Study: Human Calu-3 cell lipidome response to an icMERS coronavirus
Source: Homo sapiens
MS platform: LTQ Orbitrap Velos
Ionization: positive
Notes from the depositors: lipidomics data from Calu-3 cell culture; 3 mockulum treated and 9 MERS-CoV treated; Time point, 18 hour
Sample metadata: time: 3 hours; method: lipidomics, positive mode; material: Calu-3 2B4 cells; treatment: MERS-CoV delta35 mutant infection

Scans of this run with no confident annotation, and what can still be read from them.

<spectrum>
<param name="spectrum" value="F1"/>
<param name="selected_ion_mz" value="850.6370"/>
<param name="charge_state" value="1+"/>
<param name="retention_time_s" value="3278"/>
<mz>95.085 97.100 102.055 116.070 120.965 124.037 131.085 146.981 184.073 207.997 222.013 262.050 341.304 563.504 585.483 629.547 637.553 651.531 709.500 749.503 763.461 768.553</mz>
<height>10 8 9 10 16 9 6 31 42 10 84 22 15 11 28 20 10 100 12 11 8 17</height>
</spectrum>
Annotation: Fragments with one fitting formula: 131.085 C10H11+, 116.070 C5H10NO2+, 102.055 C4H8NO2+, 97.100 C7H13+, 95.085 C7H11+.

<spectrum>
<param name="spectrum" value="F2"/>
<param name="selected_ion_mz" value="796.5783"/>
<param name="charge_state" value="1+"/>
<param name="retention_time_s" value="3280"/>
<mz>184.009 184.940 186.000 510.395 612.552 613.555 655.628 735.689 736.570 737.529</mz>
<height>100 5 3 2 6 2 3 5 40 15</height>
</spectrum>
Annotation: Tentative composition C45H83NO8P+. This scan alone may not settle the call.

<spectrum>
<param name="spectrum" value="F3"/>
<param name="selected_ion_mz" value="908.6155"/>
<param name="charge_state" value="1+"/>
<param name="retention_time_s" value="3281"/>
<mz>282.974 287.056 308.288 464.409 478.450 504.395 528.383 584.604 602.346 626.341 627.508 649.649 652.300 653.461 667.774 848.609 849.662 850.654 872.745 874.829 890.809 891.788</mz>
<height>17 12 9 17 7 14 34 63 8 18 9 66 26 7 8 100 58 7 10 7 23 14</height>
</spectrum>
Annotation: Tentative composition C47H91NO13P+. This scan alone may not settle the call.

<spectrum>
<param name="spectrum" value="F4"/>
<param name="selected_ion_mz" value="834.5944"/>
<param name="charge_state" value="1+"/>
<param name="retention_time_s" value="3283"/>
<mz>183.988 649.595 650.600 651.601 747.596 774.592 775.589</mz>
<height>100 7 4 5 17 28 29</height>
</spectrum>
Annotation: Tentative composition C48H85NO8P+. This scan alone may not settle the call.

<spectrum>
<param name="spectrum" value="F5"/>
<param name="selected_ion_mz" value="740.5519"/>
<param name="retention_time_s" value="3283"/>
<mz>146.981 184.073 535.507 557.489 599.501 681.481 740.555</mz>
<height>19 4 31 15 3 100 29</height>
<ion>"C2H5NaO4P+" "" "C35H67O3+" "C35H66NaO3+" "" "C37H71NaO7P+ loss of C3H9N" "C40H80NNaO7P+ (precursor)"</ion>
</spectrum>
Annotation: A weak lead: PC O-32:1, C40H80NO7P, [M+Na]+.

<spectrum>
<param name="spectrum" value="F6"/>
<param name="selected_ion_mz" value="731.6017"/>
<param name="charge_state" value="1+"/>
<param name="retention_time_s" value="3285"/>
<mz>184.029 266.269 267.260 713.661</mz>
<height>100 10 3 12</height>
<ion>"C8H9O3P+•" "" "" ""</ion>
</spectrum>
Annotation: The ion is C41H84N2O6P+. This scan alone may not settle the call.

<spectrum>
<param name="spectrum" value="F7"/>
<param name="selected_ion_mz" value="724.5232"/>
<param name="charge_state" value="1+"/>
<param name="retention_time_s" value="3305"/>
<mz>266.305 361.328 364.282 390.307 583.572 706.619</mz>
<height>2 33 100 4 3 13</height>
<ion>"" "" "C22H38NO3+" "" "" ""</ion>
</spectrum>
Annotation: Tentative composition C41H75NO7P+. This scan alone may not settle the call.

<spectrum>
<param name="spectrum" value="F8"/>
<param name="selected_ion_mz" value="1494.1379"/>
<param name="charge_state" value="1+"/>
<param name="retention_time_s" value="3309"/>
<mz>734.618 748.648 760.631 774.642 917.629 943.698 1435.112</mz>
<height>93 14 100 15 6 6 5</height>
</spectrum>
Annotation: Tentative composition C80H164N2NaO16P2+. This ion alone may not settle the call. Some main peaks are unassigned, so the spectrum may be mixed.

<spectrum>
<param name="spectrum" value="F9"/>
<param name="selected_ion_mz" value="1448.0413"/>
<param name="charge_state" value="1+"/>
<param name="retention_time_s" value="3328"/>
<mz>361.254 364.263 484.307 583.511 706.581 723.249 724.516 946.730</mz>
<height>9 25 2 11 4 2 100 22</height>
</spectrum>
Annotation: Tentative composition C82H149N2O14P2+. This ion alone may not settle the call. Some main peaks are unassigned, so the spectrum may be mixed.

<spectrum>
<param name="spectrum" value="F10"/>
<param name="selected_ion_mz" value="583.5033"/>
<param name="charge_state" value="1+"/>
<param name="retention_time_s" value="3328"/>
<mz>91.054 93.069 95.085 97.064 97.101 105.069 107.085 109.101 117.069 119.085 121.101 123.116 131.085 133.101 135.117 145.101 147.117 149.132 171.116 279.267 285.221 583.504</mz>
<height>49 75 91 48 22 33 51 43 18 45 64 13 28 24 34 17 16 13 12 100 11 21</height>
<ion>"C7H7+" "C7H9+" "C7H11+" "C6H9O+" "C7H13+" "C8H9+" "C8H11+" "C8H13+" "C9H9+" "C9H11+" "C9H13+" "C9H15+" "C10H11+" "C10H13+" "C10H15+" "C11H13+" "C11H15+" "C11H17+" "C13H15+" "C19H35O+" "C20H29O+" "C39H67O3+ (precursor)"</ion>
</spectrum>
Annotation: Tentative composition C39H67O3+.

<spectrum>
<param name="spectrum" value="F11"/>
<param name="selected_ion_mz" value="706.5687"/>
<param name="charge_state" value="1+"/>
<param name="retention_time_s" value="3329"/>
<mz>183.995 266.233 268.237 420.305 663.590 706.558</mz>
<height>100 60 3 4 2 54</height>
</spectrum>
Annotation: Tentative composition C39H81NO7P+. This scan alone may not settle the call.

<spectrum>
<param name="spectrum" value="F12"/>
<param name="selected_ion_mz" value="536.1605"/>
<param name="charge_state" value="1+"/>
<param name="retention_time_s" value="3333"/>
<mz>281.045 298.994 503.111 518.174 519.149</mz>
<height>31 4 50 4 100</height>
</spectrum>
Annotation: Likely siloxane background ion. This scan alone may not settle the call.

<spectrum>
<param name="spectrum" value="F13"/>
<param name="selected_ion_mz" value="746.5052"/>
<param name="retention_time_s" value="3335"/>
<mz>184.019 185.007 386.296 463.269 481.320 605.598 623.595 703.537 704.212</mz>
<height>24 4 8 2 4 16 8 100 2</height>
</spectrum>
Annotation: Tentative composition C41H74NNaO7P+. This scan alone may not settle the call.

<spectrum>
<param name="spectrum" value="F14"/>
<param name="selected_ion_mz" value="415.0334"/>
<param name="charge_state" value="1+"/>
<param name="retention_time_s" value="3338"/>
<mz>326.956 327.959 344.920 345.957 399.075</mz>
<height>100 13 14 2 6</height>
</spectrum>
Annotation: Likely inorganic or metal-containing ion.

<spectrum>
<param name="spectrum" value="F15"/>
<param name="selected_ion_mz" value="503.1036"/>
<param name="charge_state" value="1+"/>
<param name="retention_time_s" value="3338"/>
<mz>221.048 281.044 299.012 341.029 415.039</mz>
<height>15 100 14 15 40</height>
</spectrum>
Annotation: Likely siloxane background ion. This scan alone may not settle the call.

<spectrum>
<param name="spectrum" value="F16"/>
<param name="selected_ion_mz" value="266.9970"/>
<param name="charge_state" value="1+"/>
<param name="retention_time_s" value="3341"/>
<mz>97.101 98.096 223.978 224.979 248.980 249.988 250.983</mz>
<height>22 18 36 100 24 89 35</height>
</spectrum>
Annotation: Likely inorganic or metal-containing ion.

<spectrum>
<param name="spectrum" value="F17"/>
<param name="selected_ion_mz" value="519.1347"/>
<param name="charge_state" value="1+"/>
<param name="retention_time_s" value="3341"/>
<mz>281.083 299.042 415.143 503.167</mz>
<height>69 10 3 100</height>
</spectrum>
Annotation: Likely siloxane background ion. This scan alone may not settle the call.

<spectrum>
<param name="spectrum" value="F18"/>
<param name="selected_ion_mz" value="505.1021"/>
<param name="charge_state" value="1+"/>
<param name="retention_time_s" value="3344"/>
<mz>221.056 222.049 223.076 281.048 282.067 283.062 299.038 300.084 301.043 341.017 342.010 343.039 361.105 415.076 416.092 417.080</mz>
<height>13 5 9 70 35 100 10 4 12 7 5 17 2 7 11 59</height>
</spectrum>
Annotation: Likely siloxane background ion. This scan alone may not settle the call.

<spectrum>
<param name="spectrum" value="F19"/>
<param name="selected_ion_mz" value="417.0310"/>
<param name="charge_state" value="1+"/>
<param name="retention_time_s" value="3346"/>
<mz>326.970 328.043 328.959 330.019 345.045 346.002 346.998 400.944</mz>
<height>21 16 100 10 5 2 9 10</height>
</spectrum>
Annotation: Likely inorganic or metal-containing ion. This scan alone may not settle the call.

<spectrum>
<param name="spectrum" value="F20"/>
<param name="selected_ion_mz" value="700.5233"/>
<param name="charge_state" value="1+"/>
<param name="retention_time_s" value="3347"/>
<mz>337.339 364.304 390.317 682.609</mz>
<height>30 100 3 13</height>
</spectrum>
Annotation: The ion is C39H75NO7P+. This scan alone may not settle the call.

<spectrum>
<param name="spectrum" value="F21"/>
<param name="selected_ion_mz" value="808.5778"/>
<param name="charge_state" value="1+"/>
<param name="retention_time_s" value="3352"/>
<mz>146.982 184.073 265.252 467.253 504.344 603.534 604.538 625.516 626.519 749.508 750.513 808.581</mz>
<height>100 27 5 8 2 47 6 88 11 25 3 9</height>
<ion>"C2H5NaO4P+" "" "C18H33O+" "C23H41NaO6P+" "" "C39H71O4+" "" "" "" "C41H75NaO8P+ loss of C3H9N" "" "C44H84NNaO8P+ (precursor)"</ion>
</spectrum>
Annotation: The ion is C44H84NNaO8P+.

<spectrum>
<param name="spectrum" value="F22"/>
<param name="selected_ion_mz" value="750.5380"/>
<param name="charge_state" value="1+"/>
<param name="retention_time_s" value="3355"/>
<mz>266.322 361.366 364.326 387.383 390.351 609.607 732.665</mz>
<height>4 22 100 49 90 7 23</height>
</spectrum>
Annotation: The ion is C43H77NO7P+. This scan alone may not settle the call.
